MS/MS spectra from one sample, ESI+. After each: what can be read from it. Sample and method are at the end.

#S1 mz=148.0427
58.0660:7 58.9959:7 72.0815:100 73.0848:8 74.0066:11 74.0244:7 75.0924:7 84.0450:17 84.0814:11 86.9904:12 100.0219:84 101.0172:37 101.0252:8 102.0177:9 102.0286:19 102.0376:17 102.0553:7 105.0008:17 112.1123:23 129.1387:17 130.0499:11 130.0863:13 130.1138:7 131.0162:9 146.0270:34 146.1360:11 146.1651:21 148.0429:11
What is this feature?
Tentative composition C5H10NO2S+. The spectrum may be mixed. Eluted at 10.4 min. CE 30.
Ranked candidates for C5H9NO2S [M+H]+: 32% thiomorpholine-3-carboxylic acid, O=C(O)C1CSCCN1; 3% 2-methyl-1,3-thiazolidine-4-carboxylic acid, CC1NC(C(=O)O)CS1; 3% 1,3-thiazinane-4-carboxylic acid, O=C(O)C1CCSCN1; 62% something else
Annotated peaks: 148.0429 C5H10NO2S+ precursor; 131.0162 C5H7O2S+ loss of NH3; 105.0008 C3H5O2S+ loss of C2H5N; 102.0553 C4H8NO2+ loss of CH2S; 102.0376 C4H8NS+ loss of CH2O2; 100.0219 C4H6NS+ loss of CH4O2; 86.9904 C3H3OS+ loss of C2H7NO; 84.0814 C5H10N+ loss of O2S; 84.0450 C4H6NO+ loss of CH4OS; 74.0244 C2H4NO2+ loss of C3H6S; 74.0066 C2H4NS+ loss of C3H6O2; 72.0815 C4H10N+ loss of CO2S; 58.9959 C2H3S+ loss of C3H7NO2; 58.0660 C3H8N+ loss of C2H2O2S

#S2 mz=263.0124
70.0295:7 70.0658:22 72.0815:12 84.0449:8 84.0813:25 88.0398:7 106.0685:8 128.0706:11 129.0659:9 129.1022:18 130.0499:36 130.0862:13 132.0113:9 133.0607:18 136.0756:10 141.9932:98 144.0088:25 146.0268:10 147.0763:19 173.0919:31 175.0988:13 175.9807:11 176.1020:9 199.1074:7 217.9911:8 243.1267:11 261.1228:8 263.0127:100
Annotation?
Tentatively Cystine, NC(CSSCC(N)C(=O)O)C(=O)O (C6H12N2O4S2, [M+Na]+). Likely class: Carboxylic acids and derivatives. Eluted at 10.2 min. CE 30.
Ranked candidates for C6H12N2O4S2 [M+Na]+: 61% Cystine, NC(CSSCC(N)C(=O)O)C(=O)O; 39% something else
Annotated peaks: 263.0127 C6H12N2NaO4S2+ precursor; 217.9911 C5H9NNaO3S2+ loss of CH3NO; 175.9807 C3H7NNaO2S2+ loss of C3H5NO2; 147.0763 C5H11N2O3+; 146.0268 C5H8NO2S+; 144.0088 C3H7NNaO2S+; 141.9932 C3H5NNaO2S+; 133.0607 C4H9N2O3+; 132.0113 C4H6NO2S+; 130.0862 C6H12NO2+; 130.0499 C5H8NO3+; 129.0659 C5H9N2O2+; 128.0706 C6H10NO2+; 106.0685 C4H12NS+; 88.0398 C3H6NO2+; 84.0813 C5H10N+; 84.0449 C4H6NO+; 72.0815 C4H10N+; 70.0658 C4H8N+; 70.0295 C3H4NO+

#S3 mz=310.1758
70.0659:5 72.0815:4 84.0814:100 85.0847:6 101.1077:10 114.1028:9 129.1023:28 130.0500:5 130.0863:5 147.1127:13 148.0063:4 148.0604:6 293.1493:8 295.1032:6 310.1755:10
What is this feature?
Tentatively H-Lys-Tyr-OH, NCCCCC(N)C(=O)NC(Cc1ccc(O)cc1)C(=O)O or a related isomer (C15H23N3O4, [M+H]+). Likely class: Carboxylic acids and derivatives. Eluted at 10.8 min. CE 30.
Ranked candidates for C15H23N3O4 [M+H]+: 39% H-Lys-Tyr-OH, NCCCCC(N)C(=O)NC(Cc1ccc(O)cc1)C(=O)O; 16% tyrosyllysine, NCCCCC(NC(=O)C(N)Cc1ccc(O)cc1)C(=O)O; 45% something else
Annotated peaks: 310.1755 C15H24N3O4+ precursor; 293.1493 C15H21N2O4+ loss of NH3; 148.0604 C5H10NO4+; 147.1127 C6H15N2O2+; 130.0863 C6H12NO2+; 130.0500 C5H8NO3+; 129.1023 C6H13N2O+; 114.1028 C5H12N3+; 101.1077 C5H13N2+; 84.0814 C5H10N+; 72.0815 C4H10N+; 70.0659 C4H8N+

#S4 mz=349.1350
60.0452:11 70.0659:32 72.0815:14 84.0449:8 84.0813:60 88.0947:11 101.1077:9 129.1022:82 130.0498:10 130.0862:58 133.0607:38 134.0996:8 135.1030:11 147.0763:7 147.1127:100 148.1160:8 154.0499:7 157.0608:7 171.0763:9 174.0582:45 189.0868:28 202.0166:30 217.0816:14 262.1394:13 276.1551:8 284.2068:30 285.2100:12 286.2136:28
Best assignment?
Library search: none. Formula candidates: C12H21N4O8+ (68% of fragment height). If right, neutral C12H20N4O8, [M+H]+. Under C12H21N4O8+: assigned ions: 262.1394 C10H20N3O5+, 217.0816 C8H13N2O5+, 189.0868 C7H13N2O4+, 171.0763 C7H11N2O3+, 157.0608 C6H9N2O3+, 154.0499 C7H8NO3+, 147.1127 C6H15N2O2+, 147.0763 C5H11N2O3+, 133.0607 C4H9N2O3+, 130.0862 C6H12NO2+, 130.0498 C5H8NO3+, 129.1022 C6H13N2O+, 101.1077 C5H13N2+, 84.0813 C5H10N+, 84.0449 C4H6NO+, 72.0815 C4H10N+, 70.0659 C4H8N+, 60.0452 C2H6NO+. The spectrum may be mixed. Eluted at 10.5 min. CE 30.

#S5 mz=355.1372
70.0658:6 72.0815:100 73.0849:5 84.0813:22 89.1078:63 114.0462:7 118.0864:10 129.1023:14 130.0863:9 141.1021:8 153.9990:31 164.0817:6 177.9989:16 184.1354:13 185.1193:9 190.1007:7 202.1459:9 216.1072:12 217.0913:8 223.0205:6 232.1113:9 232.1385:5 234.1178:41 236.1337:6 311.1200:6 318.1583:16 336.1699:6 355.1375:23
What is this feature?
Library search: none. No formula scored well. Fragments with one fitting formula: 118.0864 C5H12NO2+, 89.1078 C4H13N2+, 84.0813 C5H10N+, 72.0815 C4H10N+, 70.0658 C4H8N+. Often a marker: 84.0813 (lysine or pipecolate immonium); isomers are possible. Eluted at 10.5 min. CE 30.

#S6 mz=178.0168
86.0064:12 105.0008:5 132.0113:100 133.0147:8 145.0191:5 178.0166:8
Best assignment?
[M+H]+ of C5H7NO4S, probably Tidiacic, O=C(O)C1CSC(C(=O)O)N1. Likely class: Carboxylic acids and derivatives. Eluted at 10.6 min. CE 30.
Ranked candidates for C5H7NO4S [M+H]+: 74% Tidiacic, O=C(O)C1CSC(C(=O)O)N1; 26% something else
Annotated peaks: 178.0166 C5H8NO4S+ precursor; 132.0113 C4H6NO2S+ loss of CH2O2; 105.0008 C3H5O2S+ loss of C2H3NO2; 86.0064 C3H4NS+ loss of C2H4O4

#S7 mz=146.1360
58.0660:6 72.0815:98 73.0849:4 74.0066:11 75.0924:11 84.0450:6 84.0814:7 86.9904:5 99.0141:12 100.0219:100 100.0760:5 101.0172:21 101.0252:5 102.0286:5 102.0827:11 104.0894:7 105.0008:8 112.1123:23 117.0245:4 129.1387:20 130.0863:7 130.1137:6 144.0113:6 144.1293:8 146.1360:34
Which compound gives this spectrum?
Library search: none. No formula scored well. The spectrum may be mixed. Eluted at 10.3 min. CE 30.

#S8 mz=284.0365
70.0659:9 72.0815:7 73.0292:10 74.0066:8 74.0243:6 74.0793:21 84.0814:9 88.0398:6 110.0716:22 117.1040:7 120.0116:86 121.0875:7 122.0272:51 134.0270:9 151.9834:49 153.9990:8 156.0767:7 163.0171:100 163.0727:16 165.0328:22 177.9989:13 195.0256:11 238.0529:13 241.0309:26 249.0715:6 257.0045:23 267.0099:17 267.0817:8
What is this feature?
Tentatively NC(=O)NC(CSSCC(N)C(=O)O)C(=O)O or a related isomer (C7H13N3O5S2, [M+H]+). Likely class: Carboxylic acids and derivatives. Eluted at 10.4 min. CE 30.
Ranked candidates for C7H13N3O5S2 [M+H]+: 26% NC(=O)NC(CSSCC(N)C(=O)O)C(=O)O; 74% something else
Annotated peaks: 267.0099 C7H11N2O5S2+ loss of NH3; 241.0309 C6H13N2O4S2+ loss of HNCO; 195.0256 C5H11N2O2S2+ loss of C2H3NO3; 177.9989 C5H8NO2S2+; 165.0328 C4H9N2O3S+; 163.0171 C4H7N2O3S+; 156.0767 C6H10N3O2+; 153.9990 C3H8NO2S2+; 151.9834 C3H6NO2S2+; 134.0270 C4H8NO2S+; 122.0272 C3H8NO2S+; 120.0116 C3H6NO2S+; 110.0716 C5H8N3+; 88.0398 C3H6NO2+; 84.0814 C5H10N+; 74.0243 C2H4NO2+; 74.0066 C2H4NS+; 73.0292 C3H5O2+; 72.0815 C4H10N+; 70.0659 C4H8N+

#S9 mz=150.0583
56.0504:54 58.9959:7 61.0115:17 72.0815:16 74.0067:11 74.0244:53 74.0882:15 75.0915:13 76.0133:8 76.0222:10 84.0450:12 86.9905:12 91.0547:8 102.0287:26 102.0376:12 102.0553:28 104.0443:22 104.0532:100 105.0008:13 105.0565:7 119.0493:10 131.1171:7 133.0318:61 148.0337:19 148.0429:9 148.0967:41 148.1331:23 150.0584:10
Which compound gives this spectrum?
Tentatively Methionine, CSCCC(N)C(=O)O (C5H11NO2S, [M+H]+). Likely class: Carboxylic acids and derivatives. Eluted at 10.6 min. CE 30.
Ranked candidates for C5H11NO2S [M+H]+: 57% Methionine, CSCCC(N)C(=O)O; 43% something else
Annotated peaks: 150.0584 C5H12NO2S+ precursor; 133.0318 C5H9O2S+ loss of NH3; 105.0008 C3H5O2S+ loss of C2H7N; 104.0532 C4H10NS+ loss of CH2O2; 102.0553 C4H8NO2+ loss of CH4S; 102.0376 C4H8NS+ loss of CH4O2; 86.9905 C3H3OS+ loss of C2H9NO; 84.0450 C4H6NO+ loss of CH6OS; 76.0222 C2H6NS+ loss of C3H6O2; 74.0244 C2H4NO2+ loss of C3H8S; 74.0067 C2H4NS+ loss of C3H8O2; 72.0815 C4H10N+ loss of CH2O2S; 61.0115 C2H5S+ loss of C3H7NO2; 58.9959 C2H3S+ loss of C3H9NO2; 56.0504 C3H6N+ loss of C2H6O2S

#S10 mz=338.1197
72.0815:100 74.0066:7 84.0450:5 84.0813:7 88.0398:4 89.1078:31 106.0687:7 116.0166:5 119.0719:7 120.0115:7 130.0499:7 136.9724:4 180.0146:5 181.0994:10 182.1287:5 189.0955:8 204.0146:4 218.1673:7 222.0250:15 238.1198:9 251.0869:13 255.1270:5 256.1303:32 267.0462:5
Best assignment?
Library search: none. Formula candidates: C12H24N3O4S2+ (79% of fragment height). Fragments with one fitting formula: 130.0499 C5H8NO3+, 89.1078 C4H13N2+, 84.0813 C5H10N+, 72.0815 C4H10N+. The spectrum may be mixed. Eluted at 10.4 min. CE 30.

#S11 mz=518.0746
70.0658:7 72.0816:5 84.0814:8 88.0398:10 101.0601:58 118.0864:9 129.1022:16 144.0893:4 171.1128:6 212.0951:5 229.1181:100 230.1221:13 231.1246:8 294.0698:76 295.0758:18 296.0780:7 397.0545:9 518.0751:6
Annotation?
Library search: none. No formula scored well. Fragments with one fitting formula: 118.0864 C5H12NO2+, 101.0601 C5H9O2+, 88.0398 C3H6NO2+, 84.0814 C5H10N+, 72.0816 C4H10N+, 70.0658 C4H8N+. Eluted at 10.7 min. CE 30.

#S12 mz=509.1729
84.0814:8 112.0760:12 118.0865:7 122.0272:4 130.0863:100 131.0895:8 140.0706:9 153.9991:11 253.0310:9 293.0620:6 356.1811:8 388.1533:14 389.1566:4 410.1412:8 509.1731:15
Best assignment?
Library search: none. No formula scored well. Fragments with one fitting formula: 118.0865 C5H12NO2+, 112.0760 C6H10NO+, 84.0814 C5H10N+. Eluted at 10.4 min. CE 30.

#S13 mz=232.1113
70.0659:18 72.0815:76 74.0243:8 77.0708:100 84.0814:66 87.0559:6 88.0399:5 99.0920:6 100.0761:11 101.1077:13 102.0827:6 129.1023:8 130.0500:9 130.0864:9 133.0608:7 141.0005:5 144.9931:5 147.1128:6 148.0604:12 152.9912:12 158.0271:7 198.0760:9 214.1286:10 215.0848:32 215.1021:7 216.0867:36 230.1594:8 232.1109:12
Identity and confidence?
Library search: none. No formula scored well. Losses from the precursor: NH3 to 215.0848. Fragments with one fitting formula: 147.1128 C6H15N2O2+, 101.1077 C5H13N2+, 100.0761 C5H10NO+, 99.0920 C5H11N2+, 88.0399 C3H6NO2+, 87.0559 C3H7N2O+, 84.0814 C5H10N+, 77.0708 C2H9N2O+, 74.0243 C2H4NO2+, 72.0815 C4H10N+, 70.0659 C4H8N+. Often a marker: 84.0814 (lysine or pipecolate immonium), 70.0659 (proline immonium); isomers are possible. Eluted at 10.8 min. CE 30.

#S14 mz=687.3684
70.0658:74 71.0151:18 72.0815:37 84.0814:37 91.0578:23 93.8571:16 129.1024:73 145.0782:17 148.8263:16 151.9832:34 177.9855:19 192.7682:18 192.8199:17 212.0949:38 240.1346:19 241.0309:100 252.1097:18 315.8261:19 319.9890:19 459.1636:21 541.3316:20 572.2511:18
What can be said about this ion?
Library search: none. No formula scored well. Fragments with one fitting formula: 84.0814 C5H10N+, 72.0815 C4H10N+, 70.0658 C4H8N+. Often a marker: 84.0814 (lysine or pipecolate immonium), 70.0658 (proline immonium); isomers are possible. Eluted at 10.2 min. CE 30.

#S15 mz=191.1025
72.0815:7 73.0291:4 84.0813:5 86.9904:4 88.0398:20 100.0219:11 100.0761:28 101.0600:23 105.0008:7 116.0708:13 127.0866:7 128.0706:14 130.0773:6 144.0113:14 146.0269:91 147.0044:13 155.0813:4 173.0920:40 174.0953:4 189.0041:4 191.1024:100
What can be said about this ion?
C7H15N2O4+; most likely C7H14N2O4 as [M+H]+. No structure assigned. Likely class: Carboxylic acids and derivatives. Eluted at 10.5 min. CE 30.
Annotated peaks: 191.1024 C7H15N2O4+ precursor; 173.0920 C7H13N2O3+ loss of H2O; 155.0813 C7H11N2O2+ loss of 2 H2O; 128.0706 C6H10NO2+ loss of CH5NO2; 127.0866 C6H11N2O+ loss of CH2O2 + H2O; 116.0708 C5H10NO2+ loss of C2H5NO2; 101.0600 C5H9O2+ loss of C2H6N2O2; 100.0761 C5H10NO+ loss of C2H5NO3; 88.0398 C3H6NO2+; 84.0813 C5H10N+; 73.0291 C3H5O2+; 72.0815 C4H10N+

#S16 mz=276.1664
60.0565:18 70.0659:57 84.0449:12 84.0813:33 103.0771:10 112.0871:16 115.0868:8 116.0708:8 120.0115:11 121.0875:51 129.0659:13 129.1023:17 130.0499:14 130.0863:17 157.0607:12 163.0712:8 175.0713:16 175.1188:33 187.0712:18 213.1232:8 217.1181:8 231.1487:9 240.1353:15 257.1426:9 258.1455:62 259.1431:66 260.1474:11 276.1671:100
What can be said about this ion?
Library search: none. No formula scored well. Fragments with one fitting formula: 157.0607 C6H9N2O3+, 129.0659 C5H9N2O2+, 115.0868 C5H11N2O+, 112.0871 C5H10N3+, 70.0659 C4H8N+. Often a marker: 70.0659 (proline immonium); isomers are possible. Eluted at 10.7 min. CE 30.

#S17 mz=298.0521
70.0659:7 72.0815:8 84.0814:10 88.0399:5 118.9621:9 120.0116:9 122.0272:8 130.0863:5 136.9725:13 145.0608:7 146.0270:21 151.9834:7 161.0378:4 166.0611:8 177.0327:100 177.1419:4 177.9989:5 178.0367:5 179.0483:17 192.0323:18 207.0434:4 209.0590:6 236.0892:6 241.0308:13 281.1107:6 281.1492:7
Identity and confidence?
Tentative composition C8H16N3O5S2+. Likely class: Carboxylic acids and derivatives. Eluted at 10.4 min. CE 30.
Ranked candidates for C8H15N3O5S2 [M+H]+: 30% Cystinylglycine, NC(CSSCC(N)C(=O)NCC(=O)O)C(=O)O; 18% NCC(=O)NC(CSSCC(N)C(=O)O)C(=O)O; 52% something else
Annotated peaks: 241.0308 C6H13N2O4S2+ loss of C2H3NO; 209.0590 C6H13N2O4S+ loss of C2H3NOS; 207.0434 C6H11N2O4S+ loss of C2H5NOS; 192.0323 C6H10NO4S+; 179.0483 C5H11N2O3S+; 177.9989 C5H8NO2S2+; 177.0327 C5H9N2O3S+; 166.0611 C7H8N3O2+; 161.0378 C5H9N2O2S+; 151.9834 C3H6NO2S2+; 146.0270 C5H8NO2S+; 145.0608 C5H9N2O3+; 136.9725 C3H5O2S2+; 130.0863 C6H12NO2+; 122.0272 C3H8NO2S+; 120.0116 C3H6NO2S+; 118.9621 C3H3OS2+; 88.0399 C3H6NO2+; 84.0814 C5H10N+; 72.0815 C4H10N+; 70.0659 C4H8N+

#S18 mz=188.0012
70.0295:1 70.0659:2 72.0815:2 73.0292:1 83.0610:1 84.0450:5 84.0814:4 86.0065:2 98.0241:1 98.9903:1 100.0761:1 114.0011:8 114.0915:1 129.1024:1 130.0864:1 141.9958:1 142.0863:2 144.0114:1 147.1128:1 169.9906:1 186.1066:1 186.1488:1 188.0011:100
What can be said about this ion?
Tentative composition C6H6NO4S+. Eluted at 10.6 min. CE 30.
Annotated peaks: 188.0011 C6H6NO4S+ precursor; 169.9906 C6H4NO3S+ loss of H2O; 144.0114 C5H6NO2S+ loss of CO2; 141.9958 C5H4NO2S+ loss of CH2O2; 114.0011 C4H4NOS+ loss of C2H2O3; 98.9903 C4H3OS+ loss of C2H3NO3; 98.0241 C4H4NO2+ loss of C2H2O2S; 86.0065 C3H4NS+; 84.0450 C4H6NO+; 73.0292 C3H5O2+; 70.0295 C3H4NO+

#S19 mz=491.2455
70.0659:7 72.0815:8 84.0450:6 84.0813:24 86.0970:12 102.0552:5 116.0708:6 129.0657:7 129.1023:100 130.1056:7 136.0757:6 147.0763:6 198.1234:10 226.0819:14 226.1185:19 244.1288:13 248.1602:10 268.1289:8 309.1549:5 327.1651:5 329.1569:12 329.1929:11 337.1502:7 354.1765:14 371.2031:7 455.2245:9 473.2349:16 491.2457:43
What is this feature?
Tentative composition C19H35N6O9+. Eluted at 10.4 min. CE 30.
Annotated peaks: 491.2457 C19H35N6O9+ precursor; 473.2349 C19H33N6O8+ loss of H2O; 455.2245 C19H31N6O7+ loss of 2 H2O; 337.1502 C14H25O9+; 268.1289 C12H18N3O4+; 248.1602 C10H22N3O4+; 244.1288 C10H18N3O4+; 226.1185 C10H16N3O3+; 226.0819 C9H12N3O4+; 198.1234 C9H16N3O2+; 147.0763 C5H11N2O3+; 136.0757 C8H10NO+; 129.1023 C6H13N2O+; 129.0657 C5H9N2O2+; 116.0708 C5H10NO2+; 102.0552 C4H8NO2+; 86.0970 C5H12N+; 84.0813 C5H10N+; 84.0450 C4H6NO+; 72.0815 C4H10N+; 70.0659 C4H8N+

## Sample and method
Organism or sample type: Mus musculus gut microbiota
MS platform: Thermo Q Exactive Orbitrap
Treatment: 13C-inulin
Dose: 4 g/L
Material: culture medium of fecal microbiota
Method: HILIC positive mode
Time: 24 h
This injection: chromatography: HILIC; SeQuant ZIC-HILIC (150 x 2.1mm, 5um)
Study: Analysis of metabolites in gut microbioal culture media and microbial cells
Accession: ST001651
